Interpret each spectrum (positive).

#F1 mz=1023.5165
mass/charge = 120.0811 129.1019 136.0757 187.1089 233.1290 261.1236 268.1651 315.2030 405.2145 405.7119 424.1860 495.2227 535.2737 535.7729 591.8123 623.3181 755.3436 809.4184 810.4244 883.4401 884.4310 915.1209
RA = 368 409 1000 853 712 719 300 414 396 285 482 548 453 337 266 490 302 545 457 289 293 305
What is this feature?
By mass alone: 120.0811 C8H10N+. Retention 4.4 min.

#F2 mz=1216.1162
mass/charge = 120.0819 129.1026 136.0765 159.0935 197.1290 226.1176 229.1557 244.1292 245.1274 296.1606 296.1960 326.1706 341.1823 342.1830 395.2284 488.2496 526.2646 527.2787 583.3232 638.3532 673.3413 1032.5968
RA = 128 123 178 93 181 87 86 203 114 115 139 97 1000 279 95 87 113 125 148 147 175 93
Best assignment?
By mass alone: 129.1026 C6H13N2O+, 120.0819 C8H10N+. Retention 5.1 min.

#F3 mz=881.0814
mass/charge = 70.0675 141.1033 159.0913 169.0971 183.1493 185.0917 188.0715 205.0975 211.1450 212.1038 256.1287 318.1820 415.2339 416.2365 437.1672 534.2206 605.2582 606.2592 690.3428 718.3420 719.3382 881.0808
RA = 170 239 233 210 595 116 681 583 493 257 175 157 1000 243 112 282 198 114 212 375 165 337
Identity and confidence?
By mass alone: 141.1033 C7H13N2O+. Retention 4.6 min.

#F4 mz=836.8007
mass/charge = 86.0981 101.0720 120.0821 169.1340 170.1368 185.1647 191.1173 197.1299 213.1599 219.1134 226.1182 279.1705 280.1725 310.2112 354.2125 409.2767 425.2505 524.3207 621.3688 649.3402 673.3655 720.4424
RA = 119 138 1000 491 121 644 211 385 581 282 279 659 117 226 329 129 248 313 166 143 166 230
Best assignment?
By mass alone: 169.1340 C9H17N2O+, 101.0720 C4H9N2O+. Retention 4.5 min.

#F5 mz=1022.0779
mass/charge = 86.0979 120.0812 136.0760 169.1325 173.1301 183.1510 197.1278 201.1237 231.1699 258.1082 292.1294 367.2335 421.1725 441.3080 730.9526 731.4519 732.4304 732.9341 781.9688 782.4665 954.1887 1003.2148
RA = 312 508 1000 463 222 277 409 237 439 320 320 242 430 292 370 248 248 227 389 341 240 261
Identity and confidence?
By mass alone: 120.0812 C8H10N+. Retention 5.0 min.

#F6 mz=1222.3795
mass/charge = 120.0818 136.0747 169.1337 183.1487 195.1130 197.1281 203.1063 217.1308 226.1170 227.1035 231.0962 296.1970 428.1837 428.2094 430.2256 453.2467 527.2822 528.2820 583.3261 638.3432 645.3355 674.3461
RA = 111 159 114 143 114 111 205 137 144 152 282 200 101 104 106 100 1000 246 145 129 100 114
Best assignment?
By mass alone: 120.0818 C8H10N+. Retention 5.1 min.

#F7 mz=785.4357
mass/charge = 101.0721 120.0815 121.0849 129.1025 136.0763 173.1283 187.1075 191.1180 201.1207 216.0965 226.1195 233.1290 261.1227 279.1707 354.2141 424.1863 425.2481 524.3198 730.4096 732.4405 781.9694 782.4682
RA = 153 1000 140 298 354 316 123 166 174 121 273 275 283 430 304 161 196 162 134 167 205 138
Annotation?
By mass alone: 129.1025 C6H13N2O+, 120.0815 C8H10N+. Retention 4.4 min.

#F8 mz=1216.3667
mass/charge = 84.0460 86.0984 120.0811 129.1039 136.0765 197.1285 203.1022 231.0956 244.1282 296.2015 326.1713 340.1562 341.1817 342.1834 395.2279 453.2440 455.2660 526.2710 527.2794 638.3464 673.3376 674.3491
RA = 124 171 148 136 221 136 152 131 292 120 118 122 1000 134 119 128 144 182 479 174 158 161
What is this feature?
By mass alone: 120.0811 C8H10N+. Retention 5.1 min.

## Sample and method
Sample origin: Bos taurus (cow) with fermenting bacteria
Acquired on: maXis
Sample: extract: ethanol-water (19:1); brand: Oikos; method: C18 reverse phase, positive ESI, maXis Impact; material: yogurt
Title: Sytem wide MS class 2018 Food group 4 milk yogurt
